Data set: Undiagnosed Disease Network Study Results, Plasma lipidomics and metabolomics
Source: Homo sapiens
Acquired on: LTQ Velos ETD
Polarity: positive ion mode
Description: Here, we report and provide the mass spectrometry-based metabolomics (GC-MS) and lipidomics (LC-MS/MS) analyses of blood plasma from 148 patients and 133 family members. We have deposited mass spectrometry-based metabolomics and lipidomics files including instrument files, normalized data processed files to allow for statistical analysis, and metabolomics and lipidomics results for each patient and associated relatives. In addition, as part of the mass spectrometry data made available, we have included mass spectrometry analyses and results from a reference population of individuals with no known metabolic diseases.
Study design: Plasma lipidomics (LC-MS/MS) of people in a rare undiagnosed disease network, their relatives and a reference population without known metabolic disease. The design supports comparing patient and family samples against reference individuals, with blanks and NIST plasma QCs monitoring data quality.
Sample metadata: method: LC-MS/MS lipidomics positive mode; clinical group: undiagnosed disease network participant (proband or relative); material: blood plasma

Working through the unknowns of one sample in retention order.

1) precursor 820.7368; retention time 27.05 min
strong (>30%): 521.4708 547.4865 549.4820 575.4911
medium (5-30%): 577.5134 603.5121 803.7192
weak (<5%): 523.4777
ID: Ion formula C51H98NO6+; adduct and structure open. This scan alone may not settle the call. Some main peaks are unassigned, so the spectrum may be mixed.

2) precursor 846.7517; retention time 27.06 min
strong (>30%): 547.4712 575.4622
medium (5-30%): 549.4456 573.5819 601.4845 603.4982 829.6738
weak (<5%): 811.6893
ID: Tentative composition C53H100NO6+.

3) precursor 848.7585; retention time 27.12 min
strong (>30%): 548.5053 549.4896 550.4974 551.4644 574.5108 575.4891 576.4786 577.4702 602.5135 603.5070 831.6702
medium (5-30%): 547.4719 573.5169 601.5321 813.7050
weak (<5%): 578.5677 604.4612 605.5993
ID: Tentative composition C53H100NO6+. What was isolated is the M+2 isotope of that ion.

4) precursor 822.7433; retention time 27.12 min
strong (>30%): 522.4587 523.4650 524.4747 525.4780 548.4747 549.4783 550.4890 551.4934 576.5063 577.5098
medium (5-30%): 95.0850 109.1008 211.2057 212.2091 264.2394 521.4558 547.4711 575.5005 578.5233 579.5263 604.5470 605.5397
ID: Tentative composition C51H98NO6+. What was isolated is the M+2 isotope of that ion.

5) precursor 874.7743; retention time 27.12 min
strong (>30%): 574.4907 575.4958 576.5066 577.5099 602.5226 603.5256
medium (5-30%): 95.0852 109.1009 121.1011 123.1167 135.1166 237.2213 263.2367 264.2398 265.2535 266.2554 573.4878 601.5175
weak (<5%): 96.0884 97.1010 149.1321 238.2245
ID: Tentative composition C55H102NO6+. What was isolated is the M+2 isotope of that ion.

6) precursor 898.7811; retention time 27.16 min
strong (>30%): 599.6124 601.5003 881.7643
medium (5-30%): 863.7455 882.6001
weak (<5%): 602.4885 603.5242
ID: Tentative composition C57H104NO6+.

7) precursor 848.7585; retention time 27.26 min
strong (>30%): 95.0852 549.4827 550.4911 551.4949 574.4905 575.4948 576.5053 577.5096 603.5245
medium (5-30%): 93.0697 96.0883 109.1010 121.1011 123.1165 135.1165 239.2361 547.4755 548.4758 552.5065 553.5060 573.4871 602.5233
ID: Ion formula C53H100NO6+; adduct and structure open. What was isolated is the M+2 isotope of that ion.

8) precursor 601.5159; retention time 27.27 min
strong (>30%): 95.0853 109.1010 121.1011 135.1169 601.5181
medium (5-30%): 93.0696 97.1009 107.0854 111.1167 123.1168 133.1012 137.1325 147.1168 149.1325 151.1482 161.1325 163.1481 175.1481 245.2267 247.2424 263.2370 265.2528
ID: Ion C39H69O4+, likely [M+H-H2O]+ of C39H70O5; structure open.
Annotated peaks: 93.0696 C7H9+ | 95.0853 C7H11+ | 97.1009 C7H13+ | 107.0854 C8H11+ | 109.1010 C8H13+ | 111.1167 C8H15+ | 121.1011 C9H13+ | 123.1168 C9H15+ | 133.1012 C10H13+ | 135.1169 C10H15+ | 137.1325 C10H17+ | 147.1168 C11H15+ | 149.1325 C11H17+ | 151.1482 C11H19+ | 161.1325 C12H17+ | 163.1481 C12H19+ | 175.1481 C13H19+ | 245.2267 C18H29+ | 247.2424 C18H31+ | 263.2370 C18H31O+ | 265.2528 C18H33O+ | 601.5181 C39H69O4+ precursor

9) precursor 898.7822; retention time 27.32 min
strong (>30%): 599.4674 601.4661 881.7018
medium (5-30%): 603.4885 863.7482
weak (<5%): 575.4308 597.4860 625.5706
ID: Tentative composition C57H104NO6+. This scan alone may not settle the call.

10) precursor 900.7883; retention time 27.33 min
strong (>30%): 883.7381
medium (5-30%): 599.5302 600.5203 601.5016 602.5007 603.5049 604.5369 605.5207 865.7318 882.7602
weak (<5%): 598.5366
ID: Ion formula C57H104NO6+; adduct and structure open. What was isolated is the M+2 isotope of that ion.

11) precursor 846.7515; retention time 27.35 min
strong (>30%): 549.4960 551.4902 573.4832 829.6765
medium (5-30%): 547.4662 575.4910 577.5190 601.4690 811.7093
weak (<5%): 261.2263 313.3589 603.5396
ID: Ion formula C53H100NO6+; adduct and structure open.

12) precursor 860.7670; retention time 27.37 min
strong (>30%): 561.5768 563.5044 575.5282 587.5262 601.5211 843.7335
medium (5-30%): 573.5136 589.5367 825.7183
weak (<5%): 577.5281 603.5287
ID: Ion formula C54H102NO6+; adduct and structure open.

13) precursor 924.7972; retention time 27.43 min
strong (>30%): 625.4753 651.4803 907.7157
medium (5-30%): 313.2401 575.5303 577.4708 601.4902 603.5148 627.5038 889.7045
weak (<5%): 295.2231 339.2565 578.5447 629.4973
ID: Tentative composition C59H106NO6+. This scan alone may not settle the call. Some main peaks are unassigned, so the spectrum may be mixed.

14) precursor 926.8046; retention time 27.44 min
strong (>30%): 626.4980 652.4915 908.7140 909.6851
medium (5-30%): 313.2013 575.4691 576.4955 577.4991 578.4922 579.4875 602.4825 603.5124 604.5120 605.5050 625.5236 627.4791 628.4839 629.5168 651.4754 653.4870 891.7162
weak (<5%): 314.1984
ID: Tentative composition C59H106NO6+. What was isolated is the M+2 isotope of that ion.

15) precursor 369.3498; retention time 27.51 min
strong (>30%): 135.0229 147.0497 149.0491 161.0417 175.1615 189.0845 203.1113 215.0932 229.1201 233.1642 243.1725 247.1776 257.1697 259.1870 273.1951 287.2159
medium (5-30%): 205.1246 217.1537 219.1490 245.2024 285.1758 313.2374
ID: Ion formula C27H45+; adduct and structure open. This scan alone may not settle the call. Some main peaks are unassigned, so the spectrum may be mixed.
